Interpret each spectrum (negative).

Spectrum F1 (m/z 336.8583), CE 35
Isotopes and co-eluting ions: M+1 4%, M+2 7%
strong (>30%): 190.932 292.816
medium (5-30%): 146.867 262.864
Reads as inorganic or metal-containing ion. A better scan would help confirm this. Confidence 0.76. Retention 305 s.

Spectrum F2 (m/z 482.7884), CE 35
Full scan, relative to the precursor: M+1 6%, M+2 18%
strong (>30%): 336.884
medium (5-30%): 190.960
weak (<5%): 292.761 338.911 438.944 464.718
Reads as inorganic or metal-containing ion. Confidence 0.65. Retention 305 s.

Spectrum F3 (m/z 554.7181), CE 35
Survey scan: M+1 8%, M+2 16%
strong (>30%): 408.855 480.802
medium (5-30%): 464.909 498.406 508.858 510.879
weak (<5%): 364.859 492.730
Reads as inorganic or metal-containing ion. Confidence 0.65. Retention 306 s.

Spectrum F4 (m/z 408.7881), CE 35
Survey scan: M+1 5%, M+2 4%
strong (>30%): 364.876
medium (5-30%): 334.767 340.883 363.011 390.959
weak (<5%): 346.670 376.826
Reads as inorganic or metal-containing ion. Confidence 0.65. Retention 306 s.

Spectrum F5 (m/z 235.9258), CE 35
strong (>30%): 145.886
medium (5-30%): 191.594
Reads as inorganic or metal-containing ion. A better scan would help confirm this. Confidence 0.78. Retention 313 s.

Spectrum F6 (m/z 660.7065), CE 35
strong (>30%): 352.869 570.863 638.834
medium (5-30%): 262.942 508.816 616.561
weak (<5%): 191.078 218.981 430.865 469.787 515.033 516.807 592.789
Reads as inorganic or metal-containing ion. Confidence 0.65. Retention 321 s.

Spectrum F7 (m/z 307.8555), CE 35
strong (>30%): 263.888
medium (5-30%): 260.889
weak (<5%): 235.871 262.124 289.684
Reads as inorganic or metal-containing ion. Confidence 0.65. Retention 328 s.

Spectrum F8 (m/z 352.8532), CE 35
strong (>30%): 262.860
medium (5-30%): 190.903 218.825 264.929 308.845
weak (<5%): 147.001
Reads as inorganic or metal-containing ion. A better scan would help confirm this. Confidence 0.78. Retention 338 s.

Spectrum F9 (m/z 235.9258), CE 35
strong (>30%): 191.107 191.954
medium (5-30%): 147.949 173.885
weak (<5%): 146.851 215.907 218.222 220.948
Reads as inorganic or metal-containing ion. Confidence 0.65. Retention 342 s.

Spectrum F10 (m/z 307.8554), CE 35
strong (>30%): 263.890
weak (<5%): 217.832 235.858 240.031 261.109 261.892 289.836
Reads as inorganic or metal-containing ion. Confidence 0.65. Retention 358 s.

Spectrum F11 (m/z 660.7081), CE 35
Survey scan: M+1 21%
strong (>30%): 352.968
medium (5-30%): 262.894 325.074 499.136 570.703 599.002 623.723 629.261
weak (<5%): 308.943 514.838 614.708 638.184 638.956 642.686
Reads as inorganic or metal-containing ion. Confidence 0.65. Retention 376 s.

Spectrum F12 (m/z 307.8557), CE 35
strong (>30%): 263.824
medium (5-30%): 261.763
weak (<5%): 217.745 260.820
Reads as inorganic or metal-containing ion. Confidence 0.65. Retention 387 s.

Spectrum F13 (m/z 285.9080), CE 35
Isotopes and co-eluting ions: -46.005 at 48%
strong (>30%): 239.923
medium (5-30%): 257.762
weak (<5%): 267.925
Reads as inorganic or metal-containing ion. Confidence 0.65. Retention 398 s.

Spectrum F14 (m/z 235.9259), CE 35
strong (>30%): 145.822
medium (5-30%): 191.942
Reads as inorganic or metal-containing ion. Confidence 0.65. Retention 400 s.

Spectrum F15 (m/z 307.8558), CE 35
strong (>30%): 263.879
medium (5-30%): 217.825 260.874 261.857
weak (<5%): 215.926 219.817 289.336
Reads as inorganic or metal-containing ion. Confidence 0.65. Retention 431 s.

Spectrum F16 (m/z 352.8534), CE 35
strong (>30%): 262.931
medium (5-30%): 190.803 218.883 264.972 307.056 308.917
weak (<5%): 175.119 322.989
Reads as inorganic or metal-containing ion. Confidence 0.65. Retention 480 s.

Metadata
Listed for the study as a whole: Petroselinum crispum, blank sample
Mass spectrometer: LTQ-FT (Thermo Fisher Scientific)
Run details: treatment: cultivation shelf grown; organism: Petroselinum crispum; cultivar: Paramount; tissue: root
Title: LC-MS analysis of parsley
Repository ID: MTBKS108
